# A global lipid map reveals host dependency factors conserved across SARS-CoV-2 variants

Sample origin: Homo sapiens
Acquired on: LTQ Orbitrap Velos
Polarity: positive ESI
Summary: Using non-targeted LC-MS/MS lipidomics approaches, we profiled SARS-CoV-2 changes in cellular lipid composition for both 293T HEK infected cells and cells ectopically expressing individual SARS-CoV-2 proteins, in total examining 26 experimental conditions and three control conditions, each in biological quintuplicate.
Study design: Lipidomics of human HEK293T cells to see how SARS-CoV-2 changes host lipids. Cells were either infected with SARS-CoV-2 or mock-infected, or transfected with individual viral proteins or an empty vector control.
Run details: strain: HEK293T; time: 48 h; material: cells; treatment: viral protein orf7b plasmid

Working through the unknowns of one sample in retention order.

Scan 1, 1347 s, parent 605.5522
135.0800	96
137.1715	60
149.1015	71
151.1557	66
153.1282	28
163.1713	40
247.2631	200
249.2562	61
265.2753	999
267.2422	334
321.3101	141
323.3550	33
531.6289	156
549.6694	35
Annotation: Tentative composition C39H73O4+. This scan alone may not settle the call. Much of the strong signal is not assigned to this ion.

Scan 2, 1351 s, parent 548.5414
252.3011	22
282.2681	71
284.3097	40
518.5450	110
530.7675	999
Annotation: Ion formula C36H70NO2+; adduct and structure open. This scan alone may not settle the call. Much of the strong signal is not assigned to this ion.

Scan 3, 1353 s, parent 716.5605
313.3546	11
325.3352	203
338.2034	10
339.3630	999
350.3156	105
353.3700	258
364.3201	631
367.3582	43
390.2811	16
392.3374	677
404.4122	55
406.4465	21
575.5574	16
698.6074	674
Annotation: Ion formula C40H79NO7P+; adduct and structure open. This scan alone may not settle the call.

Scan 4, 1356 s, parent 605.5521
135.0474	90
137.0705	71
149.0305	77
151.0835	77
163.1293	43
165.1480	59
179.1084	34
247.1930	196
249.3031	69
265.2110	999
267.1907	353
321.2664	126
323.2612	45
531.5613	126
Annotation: Tentative composition C39H73O4+. This scan alone may not settle the call. Much of the strong signal is not assigned to this ion.

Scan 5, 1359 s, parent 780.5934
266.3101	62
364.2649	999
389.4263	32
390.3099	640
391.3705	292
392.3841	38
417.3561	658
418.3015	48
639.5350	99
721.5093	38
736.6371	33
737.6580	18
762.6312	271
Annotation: Tentative composition C45H83NO7P+.

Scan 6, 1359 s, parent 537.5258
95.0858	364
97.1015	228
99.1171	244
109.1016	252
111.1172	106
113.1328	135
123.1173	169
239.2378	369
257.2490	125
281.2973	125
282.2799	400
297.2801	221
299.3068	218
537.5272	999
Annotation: Fragments with one fitting formula: 123.1173 C9H15+, 113.1328 C8H17+, 111.1172 C8H15+, 109.1016 C8H13+, 99.1171 C7H15+, 97.1015 C7H13+, 95.0858 C7H11+.

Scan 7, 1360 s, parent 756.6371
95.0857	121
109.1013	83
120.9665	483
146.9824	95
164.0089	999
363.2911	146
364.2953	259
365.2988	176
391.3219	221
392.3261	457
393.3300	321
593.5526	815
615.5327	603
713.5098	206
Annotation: Fragments with one fitting formula: 109.1013 C8H13+, 95.0857 C7H11+.

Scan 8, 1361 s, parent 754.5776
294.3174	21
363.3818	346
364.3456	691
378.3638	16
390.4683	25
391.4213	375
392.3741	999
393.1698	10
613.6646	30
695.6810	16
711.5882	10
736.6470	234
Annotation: Tentative composition C43H81NO7P+. This scan alone may not settle the call. Much of the strong signal is not assigned to this ion.

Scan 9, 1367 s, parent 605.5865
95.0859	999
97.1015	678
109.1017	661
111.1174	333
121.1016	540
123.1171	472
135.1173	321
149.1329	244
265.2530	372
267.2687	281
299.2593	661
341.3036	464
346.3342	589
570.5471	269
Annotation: Candidate ion formulas, none certain: C40H77O3+ (score 0.27, explains 81%). Fragments with one fitting formula: 149.1329 C11H17+, 135.1173 C10H15+, 123.1171 C9H15+, 121.1016 C9H13+, 111.1174 C8H15+, 109.1017 C8H13+, 97.1015 C7H13+, 95.0859 C7H11+.

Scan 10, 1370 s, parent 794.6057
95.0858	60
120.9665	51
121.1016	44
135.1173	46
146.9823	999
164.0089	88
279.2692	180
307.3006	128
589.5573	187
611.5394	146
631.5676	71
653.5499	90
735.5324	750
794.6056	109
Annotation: Tentatively the lipid PC O-36:2 (C44H86NO7P, [M+Na]+). Confidence 0.64.
Fragment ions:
794.6056 precursor
735.5324 C41H77NaO7P+ loss of C3H9N
611.5394 C39H72NaO3+ loss of C5H14NO4P
589.5573 C39H73O3+
307.3006 C21H39O+
279.2692 C19H35O+
164.0089 C2H8NNaO4P+
146.9823 C2H5NaO4P+
135.1173 C10H15+
121.1016 C9H13+
95.0858 C7H11+

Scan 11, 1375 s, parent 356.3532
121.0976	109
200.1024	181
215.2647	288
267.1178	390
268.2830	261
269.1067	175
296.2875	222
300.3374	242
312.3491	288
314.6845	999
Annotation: Tentative composition C22H46NO2+.

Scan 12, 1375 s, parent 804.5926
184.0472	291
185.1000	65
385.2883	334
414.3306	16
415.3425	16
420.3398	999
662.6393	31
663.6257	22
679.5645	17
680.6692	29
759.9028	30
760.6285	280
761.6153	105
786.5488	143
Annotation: Ion formula C47H83NO7P+; adduct and structure open. Class: Glycerophospholipids. This scan alone may not settle the call. Confidence 0.97.
Fragment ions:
385.2883 C22H42O3P+

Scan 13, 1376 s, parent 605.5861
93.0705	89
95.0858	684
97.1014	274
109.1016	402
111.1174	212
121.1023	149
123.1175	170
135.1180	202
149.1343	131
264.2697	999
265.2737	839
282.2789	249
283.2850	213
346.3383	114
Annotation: Fragments with one fitting formula: 123.1175 C9H15+, 111.1174 C8H15+, 109.1016 C8H13+, 97.1014 C7H13+, 95.0858 C7H11+, 93.0705 C7H9+.

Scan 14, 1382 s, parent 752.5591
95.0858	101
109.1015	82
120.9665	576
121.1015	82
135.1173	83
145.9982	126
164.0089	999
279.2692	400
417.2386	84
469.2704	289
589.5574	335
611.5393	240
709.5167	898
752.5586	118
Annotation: Ion C41H80NNaO7P+, likely [M+Na]+ of C41H80NO7P; structure open. Class: Glycerophospholipids. This scan alone may not settle the call. Confidence 0.78.
Fragment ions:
752.5586 precursor
709.5167 C39H75NaO7P+ loss of C2H5N
611.5393 C39H72NaO3+ loss of C2H8NO4P
589.5574 C39H73O3+ loss of C2H7NNaO4P
469.2704 C23H43NaO6P+
417.2386 C19H39NaO6P+
279.2692 C19H35O+
164.0089 C2H8NNaO4P+
145.9982 C2H6NNaO3P+
135.1173 C10H15+
121.1015 C9H13+
109.1015 C8H13+
95.0858 C7H11+

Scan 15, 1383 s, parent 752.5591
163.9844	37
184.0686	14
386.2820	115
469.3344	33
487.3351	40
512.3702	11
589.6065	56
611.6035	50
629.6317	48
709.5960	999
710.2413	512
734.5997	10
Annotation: Tentative composition C41H80NNaO7P+. This scan alone may not settle the call. Much of the strong signal is not assigned to this ion.

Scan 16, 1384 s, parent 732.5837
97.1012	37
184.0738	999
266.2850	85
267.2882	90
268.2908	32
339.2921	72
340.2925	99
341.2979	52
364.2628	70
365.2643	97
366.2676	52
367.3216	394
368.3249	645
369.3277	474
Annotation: Tentative composition C41H81NO7P+. The selected precursor is its M+2 isotope peak. Confidence 0.80.

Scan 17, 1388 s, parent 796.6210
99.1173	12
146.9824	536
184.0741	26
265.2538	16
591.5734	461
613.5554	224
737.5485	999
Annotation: Tentative composition C44H88NNaO7P+. Class: Glycerophospholipids. Confidence 0.80.
Fragment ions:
737.5485 C41H79NaO7P+ loss of C3H9N
613.5554 C39H74NaO3+ loss of C5H14NO4P
591.5734 C39H75O3+
146.9824 C2H5NaO4P+

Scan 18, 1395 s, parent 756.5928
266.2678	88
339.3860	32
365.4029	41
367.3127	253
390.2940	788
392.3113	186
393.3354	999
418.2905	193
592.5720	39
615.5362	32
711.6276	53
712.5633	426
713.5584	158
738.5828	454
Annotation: Tentative composition C43H83NO7P+.

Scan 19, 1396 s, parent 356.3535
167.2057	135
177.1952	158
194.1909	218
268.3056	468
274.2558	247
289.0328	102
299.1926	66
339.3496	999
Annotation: Ion C22H46NO2+, likely [M+H]+ of C22H45NO2; structure open.

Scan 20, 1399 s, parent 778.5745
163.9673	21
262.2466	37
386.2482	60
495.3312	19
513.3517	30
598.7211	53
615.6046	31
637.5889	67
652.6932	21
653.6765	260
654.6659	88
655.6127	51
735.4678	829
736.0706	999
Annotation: Tentative composition C43H82NNaO7P+. This scan alone may not settle the call. Much of the strong signal is not assigned to this ion.

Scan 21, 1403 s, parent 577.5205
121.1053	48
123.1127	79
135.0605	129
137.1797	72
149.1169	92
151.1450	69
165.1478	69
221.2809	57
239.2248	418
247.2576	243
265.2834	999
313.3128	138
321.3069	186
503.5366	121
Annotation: Tentative composition C37H69O4+. Much of the strong signal is not assigned to this ion.

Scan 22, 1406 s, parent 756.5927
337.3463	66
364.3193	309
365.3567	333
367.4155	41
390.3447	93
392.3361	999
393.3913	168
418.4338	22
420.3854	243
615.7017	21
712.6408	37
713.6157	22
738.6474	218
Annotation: Tentative composition C43H83NO7P+. This scan alone may not settle the call.

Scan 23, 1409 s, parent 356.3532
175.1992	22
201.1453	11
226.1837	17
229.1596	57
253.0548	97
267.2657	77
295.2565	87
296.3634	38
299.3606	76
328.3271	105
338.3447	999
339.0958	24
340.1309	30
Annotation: Ion formula C22H46NO2+; adduct and structure open. This scan alone may not settle the call.

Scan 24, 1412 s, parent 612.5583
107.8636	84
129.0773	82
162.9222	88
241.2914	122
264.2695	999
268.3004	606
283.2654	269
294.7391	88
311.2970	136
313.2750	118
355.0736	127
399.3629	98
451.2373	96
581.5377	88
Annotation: Ion formula C37H74NO5+; adduct and structure open. This scan alone may not settle the call. Confidence 0.98.
Fragment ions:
313.2750 C19H37O3+
268.3004 C18H38N+
264.2695 C18H34N+

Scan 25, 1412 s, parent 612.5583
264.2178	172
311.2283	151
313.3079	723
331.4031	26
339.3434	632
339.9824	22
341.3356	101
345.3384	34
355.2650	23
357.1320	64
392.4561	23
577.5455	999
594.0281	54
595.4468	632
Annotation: Tentative composition C37H74NO5+.

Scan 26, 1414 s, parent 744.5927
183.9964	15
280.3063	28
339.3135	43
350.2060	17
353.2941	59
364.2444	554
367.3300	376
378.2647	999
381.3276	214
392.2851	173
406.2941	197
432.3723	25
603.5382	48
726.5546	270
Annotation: Tentative composition C42H83NO7P+. This scan alone may not settle the call.

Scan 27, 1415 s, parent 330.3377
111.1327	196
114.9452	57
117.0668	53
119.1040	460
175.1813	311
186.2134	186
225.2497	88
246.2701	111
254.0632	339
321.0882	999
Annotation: Tentative composition C20H44NO2+. Much of the strong signal is not assigned to this ion.

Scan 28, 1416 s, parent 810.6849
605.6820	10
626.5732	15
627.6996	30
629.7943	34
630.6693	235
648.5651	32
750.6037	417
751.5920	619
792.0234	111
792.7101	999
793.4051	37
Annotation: Tentative composition C48H92NO8+. This scan alone may not settle the call.

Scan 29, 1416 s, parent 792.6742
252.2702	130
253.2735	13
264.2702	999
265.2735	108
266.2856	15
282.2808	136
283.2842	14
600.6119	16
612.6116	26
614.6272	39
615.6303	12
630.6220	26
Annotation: Likely the lipid HexCer 42:2;O2 (C48H91NO8, [M+H-H2O]+). Confidence 0.82.
Fragment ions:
282.2808 C18H36NO+
264.2702 C18H34N+
252.2702 C17H34N+
